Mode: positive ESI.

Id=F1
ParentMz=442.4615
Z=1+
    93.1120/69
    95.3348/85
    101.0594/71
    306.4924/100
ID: Best ion formula, uncertain: C28H60NO2+. This scan alone may not settle the call. Some main peaks are unassigned, so the spectrum may be mixed. RT = 7.3 min Energy setting: 30.

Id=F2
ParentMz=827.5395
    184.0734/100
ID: Likely the lipid PC 40:10 (C48H76NO8P, [M+H]+). What was isolated is the M+1 isotope of that ion. RT = 7.3 min Energy setting: 30.

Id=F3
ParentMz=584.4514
    89.0595/14
    123.1168/26 "C9H15+"
    133.0857/12
    145.0493/10 "C6H9O4+"
    213.8269/6
    283.2634/13 "C18H35O2+"
    340.3210/100 "C21H42NO2+"
    564.1855/6
    584.4524/29 "C33H62NO7+ precursor"
ID: A weak lead: HexCer 27:1;O2, C33H63NO8, [M+H-H2O]+. RT = 7.4 min Energy setting: 30.

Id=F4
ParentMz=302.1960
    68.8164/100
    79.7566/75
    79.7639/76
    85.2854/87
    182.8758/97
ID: Best ion formula, uncertain: C15H28NO5+. This scan alone may not settle the call. Some main peaks are unassigned, so the spectrum may be mixed. RT = 7.4 min Energy setting: 30.

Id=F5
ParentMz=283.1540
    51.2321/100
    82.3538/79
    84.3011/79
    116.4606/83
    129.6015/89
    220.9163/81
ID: Best ion formula, uncertain: C15H23O5+. This scan alone may not settle the call. Some main peaks are unassigned, so the spectrum may be mixed. The spectrum may be mixed. RT = 7.4 min Energy setting: 30.

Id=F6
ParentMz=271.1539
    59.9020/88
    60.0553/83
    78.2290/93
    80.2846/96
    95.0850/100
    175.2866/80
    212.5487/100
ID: Best ion formula, uncertain: C14H23O5+. Another ion of the same compound would help confirm this. Some main peaks are unassigned, so the spectrum may be mixed. RT = 7.4 min Energy setting: 30.

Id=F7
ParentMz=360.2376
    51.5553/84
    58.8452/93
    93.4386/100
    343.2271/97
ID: Best ion formula, uncertain: C18H34NO6+. This scan alone may not settle the call. Some main peaks are unassigned, so the spectrum may be mixed. RT = 7.4 min Energy setting: 30.

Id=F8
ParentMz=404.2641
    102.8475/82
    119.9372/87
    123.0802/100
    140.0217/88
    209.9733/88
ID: Best ion formula, uncertain: C20H38NO7+. Another ion of the same compound would help confirm this. Some main peaks are unassigned, so the spectrum may be mixed. RT = 7.4 min Energy setting: 30.

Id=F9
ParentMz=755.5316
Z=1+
    184.0732/100 "C5H15NO4P+"
    185.0766/33
    186.0776/22
ID: Best ion formula, uncertain: C41H76N2O8P+. Another ion of the same compound would help confirm this. RT = 7.4 min Energy setting: 30.

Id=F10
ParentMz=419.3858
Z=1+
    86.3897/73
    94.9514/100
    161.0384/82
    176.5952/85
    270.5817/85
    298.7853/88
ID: Composition C26H52NaO2+; not identified further. Another ion of the same compound would help confirm this. Some main peaks are unassigned, so the spectrum may be mixed. RT = 7.4 min Energy setting: 30.

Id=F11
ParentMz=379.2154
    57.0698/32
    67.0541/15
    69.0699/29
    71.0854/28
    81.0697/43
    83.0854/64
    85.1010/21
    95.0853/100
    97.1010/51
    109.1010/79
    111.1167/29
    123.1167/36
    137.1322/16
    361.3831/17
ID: Best ion formula, uncertain: C17H32NO8+. What was isolated is the M+1 isotope of that ion. The spectrum may be mixed. RT = 7.4 min Energy setting: 30.

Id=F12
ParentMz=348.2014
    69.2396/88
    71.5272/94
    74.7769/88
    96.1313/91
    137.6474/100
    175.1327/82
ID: Best ion formula, uncertain: C16H30NO7+. This scan alone may not settle the call. Some main peaks are unassigned, so the spectrum may be mixed. The spectrum may be mixed. RT = 7.4 min Energy setting: 30.

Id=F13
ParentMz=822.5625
    86.0965/6 "C5H12N+"
    184.0526/5
    184.0732/100
ID: Best ion formula, uncertain: C44H82NNaO9P+. Another ion of the same compound would help confirm this. RT = 7.4 min Energy setting: 30.

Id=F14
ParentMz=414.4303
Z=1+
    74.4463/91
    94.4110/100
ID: Best ion formula, uncertain: C26H56NO2+. This scan alone may not settle the call. Some main peaks are unassigned, so the spectrum may be mixed. RT = 7.4 min Energy setting: 30.

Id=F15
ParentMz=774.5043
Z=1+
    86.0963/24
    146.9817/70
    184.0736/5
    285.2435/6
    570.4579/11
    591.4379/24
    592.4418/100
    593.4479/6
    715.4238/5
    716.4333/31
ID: Composition C42H74NNaO8P+; not identified further. RT = 7.4 min Energy setting: 30.

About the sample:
Species: Caenorhabditis elegans
Mass spectrometer: Thermo Orbitrap ID-X Tribrid
Run details: genotype: wild type; material: whole worms (day 1 adults); method: positive mode lipidomics, C18; medium: NGM plates with OP50, 51 mM NaCl; time: day 1 adult; chromatography: Reversed phase; Thermo Accucore Vanquish C18+ UHPLC (100 x 2.1mm, 1.5um)
Title: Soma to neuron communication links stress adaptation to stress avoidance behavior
